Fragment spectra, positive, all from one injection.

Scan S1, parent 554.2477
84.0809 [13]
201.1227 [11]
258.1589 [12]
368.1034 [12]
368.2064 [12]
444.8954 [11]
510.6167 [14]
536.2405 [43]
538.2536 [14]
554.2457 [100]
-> By mass alone: 84.0809 C5H10N+. Elutes at 266 s.

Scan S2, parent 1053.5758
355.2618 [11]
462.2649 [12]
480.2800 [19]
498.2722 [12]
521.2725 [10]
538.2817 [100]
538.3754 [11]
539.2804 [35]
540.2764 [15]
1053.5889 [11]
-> Tentative composition C52H90N2NaO14S2+. Some main peaks are unassigned, so the spectrum may be mixed. Elutes at 266 s.

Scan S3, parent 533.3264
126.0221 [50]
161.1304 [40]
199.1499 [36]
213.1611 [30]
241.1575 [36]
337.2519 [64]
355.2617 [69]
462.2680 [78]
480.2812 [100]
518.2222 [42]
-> Composition C26H49N2O7S+; not identified further. (p = 0.98). Elutes at 267 s.

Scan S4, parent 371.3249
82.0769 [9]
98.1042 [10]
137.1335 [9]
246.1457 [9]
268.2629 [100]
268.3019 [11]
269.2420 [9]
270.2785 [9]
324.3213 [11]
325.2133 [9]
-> Composition C21H43N2O3+; not identified further. This scan alone may not settle the call. (p = 0.97). Elutes at 367 s.

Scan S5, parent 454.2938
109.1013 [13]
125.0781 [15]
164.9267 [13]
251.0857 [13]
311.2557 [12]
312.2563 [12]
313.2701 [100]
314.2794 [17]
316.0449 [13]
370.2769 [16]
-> Tentative composition C21H45NO7P+. Elutes at 399 s.

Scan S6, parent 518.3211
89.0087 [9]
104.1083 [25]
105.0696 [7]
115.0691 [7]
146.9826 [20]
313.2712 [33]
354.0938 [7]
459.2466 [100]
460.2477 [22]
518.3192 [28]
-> Neutral losses: C3H9N to 459.2466. Probably LPC 16:0, C24H50NO7P, as [M+Na]+. (p = 0.81). Elutes at 408 s.

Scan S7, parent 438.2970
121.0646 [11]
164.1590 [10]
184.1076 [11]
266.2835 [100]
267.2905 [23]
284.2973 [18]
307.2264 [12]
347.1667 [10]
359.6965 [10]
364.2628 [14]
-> A weak lead: LPE O-16:1, C21H44NO6P, [M+H]+. (p = 0.63). Elutes at 416 s.

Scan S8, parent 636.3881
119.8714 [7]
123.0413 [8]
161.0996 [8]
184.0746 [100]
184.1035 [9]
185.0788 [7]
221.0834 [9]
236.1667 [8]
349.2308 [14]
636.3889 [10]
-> Tentative composition C31H59NO10P+. This scan alone may not settle the call. (p = 0.72). Elutes at 431 s.

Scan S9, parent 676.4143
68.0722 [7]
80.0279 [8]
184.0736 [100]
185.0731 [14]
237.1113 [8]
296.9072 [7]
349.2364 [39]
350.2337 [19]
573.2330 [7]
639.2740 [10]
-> Tentative composition C34H63NO10P+. This scan alone may not settle the call. (p = 0.79). Elutes at 438 s.

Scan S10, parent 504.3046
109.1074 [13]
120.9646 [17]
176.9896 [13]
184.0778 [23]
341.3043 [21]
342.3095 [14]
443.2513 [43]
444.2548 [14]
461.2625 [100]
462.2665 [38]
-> Probably LPE 18:0, C23H48NO7P, as [M+Na]+. Elutes at 445 s.

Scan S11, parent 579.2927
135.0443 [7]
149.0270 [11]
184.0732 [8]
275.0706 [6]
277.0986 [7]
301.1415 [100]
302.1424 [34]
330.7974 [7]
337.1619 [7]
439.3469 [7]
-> Tentative composition C32H44NaO8+. (p = 0.81). Elutes at 450 s.

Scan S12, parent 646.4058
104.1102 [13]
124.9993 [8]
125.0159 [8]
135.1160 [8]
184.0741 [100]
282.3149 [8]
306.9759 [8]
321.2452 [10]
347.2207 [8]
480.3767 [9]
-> Tentative composition C33H61NO9P+. Class: Glycerophospholipids. (p = 0.71). Elutes at 457 s.

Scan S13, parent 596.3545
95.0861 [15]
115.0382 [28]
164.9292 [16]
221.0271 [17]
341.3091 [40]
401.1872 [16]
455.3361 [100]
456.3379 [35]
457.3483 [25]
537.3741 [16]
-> Neutral losses: C2H8NO4P to 455.3361. Composition C28H55NO10P+; not identified further. This scan alone may not settle the call. Elutes at 458 s.

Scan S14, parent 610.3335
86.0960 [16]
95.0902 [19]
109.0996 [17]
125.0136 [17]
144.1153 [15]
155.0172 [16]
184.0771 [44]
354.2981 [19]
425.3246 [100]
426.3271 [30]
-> By mass alone: 86.0960 C5H12N+. Elutes at 460 s.

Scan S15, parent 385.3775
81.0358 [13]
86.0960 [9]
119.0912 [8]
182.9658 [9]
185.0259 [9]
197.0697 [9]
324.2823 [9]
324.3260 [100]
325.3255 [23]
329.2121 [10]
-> Tentative composition C23H49N2O2+. This scan alone may not settle the call. (p = 0.79). Elutes at 465 s.
Chance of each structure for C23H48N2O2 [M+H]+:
- 0.13 N,N-dimethyl-3-(octadecanoylamino)propan-1-amine oxide, CCCCCCCCCCCCCCCCCC(=O)NCCC[N+](C)(C)[O-]
- 0.87 none of these

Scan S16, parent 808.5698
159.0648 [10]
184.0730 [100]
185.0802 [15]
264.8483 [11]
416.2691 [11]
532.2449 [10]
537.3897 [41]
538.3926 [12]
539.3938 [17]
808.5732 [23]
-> Tentative composition C42H83NO11P+. Class: Glycerophospholipids. (p = 0.64). Elutes at 471 s.
Chance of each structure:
- 0.38 CCCCCCCCCCCCCCCC(=O)OCC(COP(=O)([O-])OCC[N+](C)(C)C)OC(=O)CCCCCCCC1OOC(CCCCCCCC)O1 as [M+H]+
- 0.05 CCCCCCCCCCCCCCCC(=O)OCC(COP(=O)(O)OCC[N+](C)(C)C)OC(=O)CCCCCCCC1OOOC1CCCCCCCC as [M]+
- 0.57 none of these

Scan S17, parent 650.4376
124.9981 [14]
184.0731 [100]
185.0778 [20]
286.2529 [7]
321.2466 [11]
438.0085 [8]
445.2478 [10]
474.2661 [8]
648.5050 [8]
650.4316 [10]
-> Tentative composition C33H65NO9P+. (p = 0.57). Elutes at 472 s.

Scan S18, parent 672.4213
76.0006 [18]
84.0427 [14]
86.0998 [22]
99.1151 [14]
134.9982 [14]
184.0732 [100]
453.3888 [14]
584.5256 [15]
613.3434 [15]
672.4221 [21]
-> Tentative composition C33H64NNaO9P+. This scan alone may not settle the call. (p = 0.81). Elutes at 475 s.

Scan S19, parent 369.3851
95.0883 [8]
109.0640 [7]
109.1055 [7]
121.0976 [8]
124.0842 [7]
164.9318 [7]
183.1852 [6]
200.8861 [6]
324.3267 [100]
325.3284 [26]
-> Neutral losses: C2H7N to 324.3267. [M+H]+ of C23H48N2O; a weak lead is Stearamidopropyl dimethylamine, CCCCCCCCCCCCCCCCCC(=O)NCCCN(C)C or something close to it. This scan alone may not settle the call. (p = 0.63). Elutes at 478 s.
Chance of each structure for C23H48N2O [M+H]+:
- 0.63 Stearamidopropyl dimethylamine, CCCCCCCCCCCCCCCCCC(=O)NCCCN(C)C
- 0.05 N-[3-(dimethylamino)propyl]-16-methylheptadecanamide, CC(C)CCCCCCCCCCCCCCC(=O)NCCCN(C)C
- 0.32 none of these

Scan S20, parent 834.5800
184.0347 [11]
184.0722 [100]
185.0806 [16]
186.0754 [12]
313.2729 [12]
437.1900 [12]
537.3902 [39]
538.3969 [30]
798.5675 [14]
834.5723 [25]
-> Tentative composition C44H85NO11P+. This scan alone may not settle the call. (p = 0.78). Elutes at 481 s.

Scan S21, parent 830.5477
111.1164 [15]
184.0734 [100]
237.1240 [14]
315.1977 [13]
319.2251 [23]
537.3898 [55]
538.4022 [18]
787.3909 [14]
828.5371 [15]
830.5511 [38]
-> Tentative composition C44H81NO11P+. This scan alone may not settle the call. (p = 0.76). Elutes at 493 s.

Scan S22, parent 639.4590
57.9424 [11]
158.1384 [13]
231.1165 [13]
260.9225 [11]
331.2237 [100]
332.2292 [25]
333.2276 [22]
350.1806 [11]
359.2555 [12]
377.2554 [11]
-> Tentative composition C38H64NaO6+. Elutes at 497 s.

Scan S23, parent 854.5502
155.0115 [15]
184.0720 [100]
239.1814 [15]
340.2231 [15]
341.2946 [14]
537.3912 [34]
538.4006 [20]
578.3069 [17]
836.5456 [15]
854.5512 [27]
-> Tentative composition C44H82NNaO11P+. Another ion of the same compound would help confirm this. (p = 0.66). Elutes at 498 s.

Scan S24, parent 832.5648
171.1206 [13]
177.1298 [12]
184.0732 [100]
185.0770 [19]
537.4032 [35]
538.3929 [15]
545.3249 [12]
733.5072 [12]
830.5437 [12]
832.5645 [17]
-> Tentative composition C44H83NO11P+. This scan alone may not settle the call. (p = 0.87). Elutes at 501 s.
Chance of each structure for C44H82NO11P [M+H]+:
- 0.16 p-isopgf2-pc, CCCCCCCCCCCCCCCC(=O)OCC(COP(=O)([O-])OCC[N+](C)(C)C)OC(=O)CCCC=CCC1C(O)CC(O)C1C=CC(O)CCCCC
- 0.84 none of these

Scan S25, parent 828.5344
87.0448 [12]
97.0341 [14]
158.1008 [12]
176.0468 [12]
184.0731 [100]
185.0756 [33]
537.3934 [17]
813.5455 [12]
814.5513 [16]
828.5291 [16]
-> Tentative composition C44H79NO11P+. This scan alone may not settle the call. (p = 0.80). Elutes at 501 s.
Chance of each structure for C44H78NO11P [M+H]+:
- 0.27 CCCCCC=CCC1C(=CC2OC2CCCC(=O)OC(COC(=O)CCCCCCCCCCCCCCC)COP(=O)([O-])OCC[N+](C)(C)C)C(=O)CC1O
- 0.03 CCC=CCC(O)C=CC1C2CC(OO2)C1CC=CCCCC(=O)OC(COC(=O)CCCCCCCCCCCCCCC)COP(=O)([O-])OCC[N+](C)(C)C
- 0.70 none of these

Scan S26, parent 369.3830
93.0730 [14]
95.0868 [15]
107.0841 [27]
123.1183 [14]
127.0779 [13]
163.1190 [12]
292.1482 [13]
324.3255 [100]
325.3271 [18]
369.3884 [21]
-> Neutral losses: C2H7N to 324.3255. Tentative composition C23H49N2O+. Elutes at 508 s.

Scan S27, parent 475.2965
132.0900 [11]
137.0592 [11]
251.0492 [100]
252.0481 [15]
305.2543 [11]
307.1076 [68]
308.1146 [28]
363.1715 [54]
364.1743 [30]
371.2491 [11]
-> Tentative composition C28H44O4P+. Elutes at 521 s.

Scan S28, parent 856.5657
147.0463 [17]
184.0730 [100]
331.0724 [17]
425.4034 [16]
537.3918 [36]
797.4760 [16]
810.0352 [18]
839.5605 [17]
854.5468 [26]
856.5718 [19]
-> Tentative composition C46H83NO11P+. This scan alone may not settle the call. (p = 0.87). Elutes at 526 s.

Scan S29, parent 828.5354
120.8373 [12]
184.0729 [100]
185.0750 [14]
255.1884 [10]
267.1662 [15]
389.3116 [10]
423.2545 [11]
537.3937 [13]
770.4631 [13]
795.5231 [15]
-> Tentative composition C44H79NO11P+. (p = 0.57). Elutes at 529 s.
Chance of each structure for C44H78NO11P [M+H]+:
- 0.20 CCCCCC=CCC1C(=CC2OC2CCCC(=O)OC(COC(=O)CCCCCCCCCCCCCCC)COP(=O)([O-])OCC[N+](C)(C)C)C(=O)CC1O
- 0.80 none of these

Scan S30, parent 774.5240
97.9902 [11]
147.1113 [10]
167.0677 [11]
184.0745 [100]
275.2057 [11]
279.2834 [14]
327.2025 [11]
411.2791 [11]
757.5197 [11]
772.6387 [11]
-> Tentative composition C41H77NO10P+. This scan alone may not settle the call. Elutes at 532 s.

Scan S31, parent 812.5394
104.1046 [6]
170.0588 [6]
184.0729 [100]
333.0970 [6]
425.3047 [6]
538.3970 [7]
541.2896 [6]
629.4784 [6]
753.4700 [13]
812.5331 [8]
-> Neutral losses: C3H9N to 753.4700. A weak lead: PS 38:4, C44H78NO10P, [M+H]+. This scan alone may not settle the call. (p = 0.52). Elutes at 537 s.

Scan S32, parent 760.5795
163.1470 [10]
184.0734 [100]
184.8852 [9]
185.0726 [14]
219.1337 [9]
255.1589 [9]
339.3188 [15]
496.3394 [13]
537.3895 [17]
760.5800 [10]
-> Probably PC 34:1, C42H82NO8P, as [M+H]+. This scan alone may not settle the call. (p = 0.86). Elutes at 537 s.

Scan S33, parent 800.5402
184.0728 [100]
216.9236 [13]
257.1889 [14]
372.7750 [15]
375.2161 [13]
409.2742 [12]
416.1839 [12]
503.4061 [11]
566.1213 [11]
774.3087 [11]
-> Tentative composition C43H79NO10P+. (p = 0.57). Elutes at 541 s.

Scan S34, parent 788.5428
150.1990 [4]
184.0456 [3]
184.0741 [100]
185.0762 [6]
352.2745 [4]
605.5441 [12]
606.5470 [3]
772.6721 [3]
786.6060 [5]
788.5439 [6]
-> A weak lead: PS 36:2, C42H78NO10P, [M+H]+. (p = 0.64). Elutes at 561 s.

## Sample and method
Species: Mus musculus
Acquired on: maXis
Study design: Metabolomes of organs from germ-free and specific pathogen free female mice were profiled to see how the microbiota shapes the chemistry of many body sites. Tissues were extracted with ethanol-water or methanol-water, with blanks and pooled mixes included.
Run details: extract: methanol-water (1:1); health: healthy; method: extraction methanol-water (1:1); C18 positive ESI; genotype: germ free; sex: female
Title: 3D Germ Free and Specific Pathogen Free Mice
